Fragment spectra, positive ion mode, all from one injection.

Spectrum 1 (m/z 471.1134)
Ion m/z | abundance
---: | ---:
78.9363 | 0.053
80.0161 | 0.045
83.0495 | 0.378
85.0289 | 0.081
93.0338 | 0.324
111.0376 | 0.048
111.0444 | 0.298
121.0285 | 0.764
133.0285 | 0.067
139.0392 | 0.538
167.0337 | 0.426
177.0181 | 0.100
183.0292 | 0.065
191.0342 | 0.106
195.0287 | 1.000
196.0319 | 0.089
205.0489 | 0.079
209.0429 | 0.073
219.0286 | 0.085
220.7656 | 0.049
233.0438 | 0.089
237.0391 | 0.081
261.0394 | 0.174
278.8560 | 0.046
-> Small ions: 139.0392 C7H7O3+, 111.0444 C6H7O2+, 93.0338 C6H5O+, 85.0289 C4H5O2+, 83.0495 C5H7O+. Observed at 1.1 min.

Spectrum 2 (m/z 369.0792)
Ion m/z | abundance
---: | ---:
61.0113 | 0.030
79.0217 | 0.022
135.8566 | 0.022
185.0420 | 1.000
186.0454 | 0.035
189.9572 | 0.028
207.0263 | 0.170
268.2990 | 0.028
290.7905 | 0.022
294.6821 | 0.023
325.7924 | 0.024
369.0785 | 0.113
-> The ion at 185.0420 would be the monomer if this is a proton-bound dimer. Observed at 0.9 min.

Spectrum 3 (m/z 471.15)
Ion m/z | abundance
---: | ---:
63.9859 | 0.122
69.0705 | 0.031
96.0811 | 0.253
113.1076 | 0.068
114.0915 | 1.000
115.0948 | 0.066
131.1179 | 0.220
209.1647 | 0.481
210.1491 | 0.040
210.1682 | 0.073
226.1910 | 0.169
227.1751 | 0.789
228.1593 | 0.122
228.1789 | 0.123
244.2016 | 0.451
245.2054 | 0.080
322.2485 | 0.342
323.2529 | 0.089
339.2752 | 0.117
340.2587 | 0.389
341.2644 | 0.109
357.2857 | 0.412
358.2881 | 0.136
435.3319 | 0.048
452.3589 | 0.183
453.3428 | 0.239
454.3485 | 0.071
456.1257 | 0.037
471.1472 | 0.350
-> Small ions: 131.1179 C6H15N2O+, 114.0915 C6H12NO+, 113.1076 C6H13N2+, 96.0811 C6H10N+. Observed at 1.4 min.

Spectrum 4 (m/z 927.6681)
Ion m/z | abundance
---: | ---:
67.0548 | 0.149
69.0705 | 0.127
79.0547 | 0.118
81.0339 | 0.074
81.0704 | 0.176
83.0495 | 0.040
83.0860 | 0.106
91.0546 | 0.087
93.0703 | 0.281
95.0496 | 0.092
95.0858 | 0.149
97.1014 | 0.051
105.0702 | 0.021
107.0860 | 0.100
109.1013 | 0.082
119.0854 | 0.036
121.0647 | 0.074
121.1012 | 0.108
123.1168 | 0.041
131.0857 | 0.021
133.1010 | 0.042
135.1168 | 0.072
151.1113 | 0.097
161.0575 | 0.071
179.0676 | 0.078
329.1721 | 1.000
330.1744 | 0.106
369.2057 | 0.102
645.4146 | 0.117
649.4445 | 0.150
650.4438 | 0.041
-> Small ions: 121.0647 C8H9O+, 109.1013 C8H13+, 107.0860 C8H11+, 97.1014 C7H13+, 95.0858 C7H11+, 95.0496 C6H7O+, 93.0703 C7H9+, 91.0546 C7H7+, 83.0860 C6H11+, 81.0704 C6H9+, 81.0339 C5H5O+, 79.0547 C6H7+, 67.0548 C5H7+. Observed at 0.8 min.

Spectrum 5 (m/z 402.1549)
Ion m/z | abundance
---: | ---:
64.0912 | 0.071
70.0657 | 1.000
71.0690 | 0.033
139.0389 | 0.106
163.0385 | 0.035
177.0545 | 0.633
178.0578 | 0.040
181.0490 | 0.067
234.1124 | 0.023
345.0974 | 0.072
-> Small ions: 139.0389 C7H7O3+, 70.0657 C4H8N+. Observed at 1.1 min.

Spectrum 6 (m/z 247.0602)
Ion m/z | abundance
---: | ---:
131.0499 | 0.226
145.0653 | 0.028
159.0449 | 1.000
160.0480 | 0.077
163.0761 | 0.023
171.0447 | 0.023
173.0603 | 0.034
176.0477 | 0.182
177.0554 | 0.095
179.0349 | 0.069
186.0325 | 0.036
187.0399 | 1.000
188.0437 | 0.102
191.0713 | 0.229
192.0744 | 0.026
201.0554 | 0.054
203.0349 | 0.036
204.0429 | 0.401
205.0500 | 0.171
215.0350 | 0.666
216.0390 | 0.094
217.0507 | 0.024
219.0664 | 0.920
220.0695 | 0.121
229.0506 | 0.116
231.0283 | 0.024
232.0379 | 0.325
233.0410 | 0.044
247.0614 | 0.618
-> Unassigned. Observed at 1.2 min.

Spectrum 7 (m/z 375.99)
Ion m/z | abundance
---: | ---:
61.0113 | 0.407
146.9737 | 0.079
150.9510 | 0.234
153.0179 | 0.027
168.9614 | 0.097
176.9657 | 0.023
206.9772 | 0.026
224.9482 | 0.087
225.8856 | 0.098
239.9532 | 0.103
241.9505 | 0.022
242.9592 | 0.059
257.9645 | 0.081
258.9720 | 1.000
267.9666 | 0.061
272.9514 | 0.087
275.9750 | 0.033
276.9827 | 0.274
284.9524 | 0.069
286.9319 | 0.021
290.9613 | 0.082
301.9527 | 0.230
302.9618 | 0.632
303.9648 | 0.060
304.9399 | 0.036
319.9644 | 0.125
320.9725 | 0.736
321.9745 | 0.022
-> Reads as inorganic or metal-containing ion. (p = 0.80). Observed at 0.9 min.

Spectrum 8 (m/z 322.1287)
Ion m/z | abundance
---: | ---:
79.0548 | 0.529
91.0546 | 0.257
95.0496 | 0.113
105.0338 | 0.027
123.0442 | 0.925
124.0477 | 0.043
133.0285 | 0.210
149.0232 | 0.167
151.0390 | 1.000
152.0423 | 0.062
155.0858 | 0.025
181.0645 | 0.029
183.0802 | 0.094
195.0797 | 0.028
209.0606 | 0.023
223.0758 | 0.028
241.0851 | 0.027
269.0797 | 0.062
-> Small ions: 123.0442 C7H7O2+, 95.0496 C6H7O+, 91.0546 C7H7+, 79.0548 C6H7+. Observed at 1.2 min.

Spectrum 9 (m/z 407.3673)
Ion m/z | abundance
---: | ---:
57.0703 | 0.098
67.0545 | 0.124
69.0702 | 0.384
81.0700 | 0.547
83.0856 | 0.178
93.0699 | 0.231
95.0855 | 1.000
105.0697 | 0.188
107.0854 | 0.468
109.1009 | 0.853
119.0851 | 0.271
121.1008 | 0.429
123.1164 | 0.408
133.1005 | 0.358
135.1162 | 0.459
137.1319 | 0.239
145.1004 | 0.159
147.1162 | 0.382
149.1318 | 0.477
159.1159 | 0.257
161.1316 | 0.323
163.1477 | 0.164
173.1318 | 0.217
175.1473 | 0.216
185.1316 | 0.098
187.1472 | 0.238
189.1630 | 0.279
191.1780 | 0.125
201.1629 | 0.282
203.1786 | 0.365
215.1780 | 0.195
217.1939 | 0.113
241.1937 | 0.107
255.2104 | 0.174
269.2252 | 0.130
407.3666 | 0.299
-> Small ions: 119.0851 C9H11+, 109.1009 C8H13+, 107.0854 C8H11+, 105.0697 C8H9+, 95.0855 C7H11+, 93.0699 C7H9+, 83.0856 C6H11+, 81.0700 C6H9+, 69.0702 C5H9+, 67.0545 C5H7+, 57.0703 C4H9+. Observed at 0.8 min.

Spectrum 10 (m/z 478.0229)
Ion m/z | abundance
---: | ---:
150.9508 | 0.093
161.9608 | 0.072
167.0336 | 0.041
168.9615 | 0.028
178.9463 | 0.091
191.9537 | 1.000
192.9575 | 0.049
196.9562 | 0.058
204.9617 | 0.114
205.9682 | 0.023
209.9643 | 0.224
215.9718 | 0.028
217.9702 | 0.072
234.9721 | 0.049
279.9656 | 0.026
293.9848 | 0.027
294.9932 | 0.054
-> Reads as inorganic or metal-containing ion. (p = 0.65). Observed at 1.0 min.

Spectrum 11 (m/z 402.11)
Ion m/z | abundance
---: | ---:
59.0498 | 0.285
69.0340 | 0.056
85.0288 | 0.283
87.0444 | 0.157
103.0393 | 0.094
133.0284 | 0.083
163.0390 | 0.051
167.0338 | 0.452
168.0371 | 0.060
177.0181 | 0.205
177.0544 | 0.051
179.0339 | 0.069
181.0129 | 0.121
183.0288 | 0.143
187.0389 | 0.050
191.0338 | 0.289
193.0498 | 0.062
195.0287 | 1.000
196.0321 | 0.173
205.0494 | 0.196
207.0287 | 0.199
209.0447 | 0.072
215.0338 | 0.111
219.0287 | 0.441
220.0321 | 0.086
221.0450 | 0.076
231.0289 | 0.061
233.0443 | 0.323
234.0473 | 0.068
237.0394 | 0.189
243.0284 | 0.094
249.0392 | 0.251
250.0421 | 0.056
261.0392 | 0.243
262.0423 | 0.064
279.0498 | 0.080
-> Ion formula probably C17H21O11+. What was isolated is the M+1 isotope of that ion. (p = 0.69). Observed at 1.4 min.

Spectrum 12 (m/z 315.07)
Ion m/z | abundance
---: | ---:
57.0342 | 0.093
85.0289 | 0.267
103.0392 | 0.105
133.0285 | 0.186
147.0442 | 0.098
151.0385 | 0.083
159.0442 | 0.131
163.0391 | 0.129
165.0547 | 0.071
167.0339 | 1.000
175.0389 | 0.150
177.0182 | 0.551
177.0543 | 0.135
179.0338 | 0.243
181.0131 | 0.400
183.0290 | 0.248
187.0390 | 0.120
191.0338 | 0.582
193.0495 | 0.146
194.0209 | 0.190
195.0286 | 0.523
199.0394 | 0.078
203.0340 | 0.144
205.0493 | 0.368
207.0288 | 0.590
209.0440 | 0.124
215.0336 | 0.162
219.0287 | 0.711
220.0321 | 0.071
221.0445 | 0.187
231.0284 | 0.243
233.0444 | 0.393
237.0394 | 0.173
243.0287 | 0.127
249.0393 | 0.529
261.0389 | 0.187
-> Small ions: 103.0392 C4H7O3+, 85.0289 C4H5O2+. Observed at 0.8 min.

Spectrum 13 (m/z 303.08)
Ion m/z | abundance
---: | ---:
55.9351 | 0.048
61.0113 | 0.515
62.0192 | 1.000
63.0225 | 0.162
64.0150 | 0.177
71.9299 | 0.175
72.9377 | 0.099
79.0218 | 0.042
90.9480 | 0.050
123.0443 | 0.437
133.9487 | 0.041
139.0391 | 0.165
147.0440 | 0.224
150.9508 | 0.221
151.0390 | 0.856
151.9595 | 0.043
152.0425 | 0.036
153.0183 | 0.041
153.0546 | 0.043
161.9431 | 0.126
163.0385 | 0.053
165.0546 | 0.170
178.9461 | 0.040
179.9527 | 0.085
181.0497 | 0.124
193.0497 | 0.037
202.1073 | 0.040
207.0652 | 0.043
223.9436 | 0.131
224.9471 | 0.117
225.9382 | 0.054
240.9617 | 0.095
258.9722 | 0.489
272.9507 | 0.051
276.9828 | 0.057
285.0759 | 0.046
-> Small ions: 139.0391 C7H7O3+, 123.0443 C7H7O2+. Observed at 0.9 min.

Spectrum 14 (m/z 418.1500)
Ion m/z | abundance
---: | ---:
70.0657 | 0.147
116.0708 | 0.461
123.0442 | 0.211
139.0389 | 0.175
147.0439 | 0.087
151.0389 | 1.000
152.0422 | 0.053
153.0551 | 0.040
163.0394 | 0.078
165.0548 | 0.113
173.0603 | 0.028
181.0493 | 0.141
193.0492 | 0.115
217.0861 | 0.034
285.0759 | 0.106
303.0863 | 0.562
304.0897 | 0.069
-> Small ions: 139.0389 C7H7O3+, 123.0442 C7H7O2+, 116.0708 C5H10NO2+, 70.0657 C4H8N+. Observed at 1.3 min.

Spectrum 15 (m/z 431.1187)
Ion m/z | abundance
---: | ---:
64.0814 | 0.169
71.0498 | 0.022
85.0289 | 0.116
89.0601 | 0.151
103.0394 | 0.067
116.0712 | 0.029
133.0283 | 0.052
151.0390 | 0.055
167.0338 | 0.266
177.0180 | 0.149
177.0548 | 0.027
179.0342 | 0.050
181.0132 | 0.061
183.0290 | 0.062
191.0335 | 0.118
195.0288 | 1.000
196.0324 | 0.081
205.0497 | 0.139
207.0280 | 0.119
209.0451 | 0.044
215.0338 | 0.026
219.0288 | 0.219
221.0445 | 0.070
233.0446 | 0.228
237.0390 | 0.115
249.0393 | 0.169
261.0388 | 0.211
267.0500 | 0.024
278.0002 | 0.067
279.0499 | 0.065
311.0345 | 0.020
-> Small ions: 103.0394 C4H7O3+, 89.0601 C4H9O2+, 85.0289 C4H5O2+. Observed at 1.3 min.

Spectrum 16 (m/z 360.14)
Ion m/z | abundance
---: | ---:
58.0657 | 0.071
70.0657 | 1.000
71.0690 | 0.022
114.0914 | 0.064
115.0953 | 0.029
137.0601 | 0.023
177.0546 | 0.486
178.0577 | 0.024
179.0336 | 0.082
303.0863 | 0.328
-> Small ions: 114.0914 C6H12NO+, 70.0657 C4H8N+, 58.0657 C3H8N+. Observed at 1.4 min.

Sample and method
Source: Euphorbiaceae
Mass spectrometer: Q-Exactive Plus
Preparation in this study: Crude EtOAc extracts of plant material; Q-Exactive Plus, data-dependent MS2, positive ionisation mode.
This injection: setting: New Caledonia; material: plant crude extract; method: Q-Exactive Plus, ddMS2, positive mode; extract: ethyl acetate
Data set: New Caledonian Euphorbiaceae part1
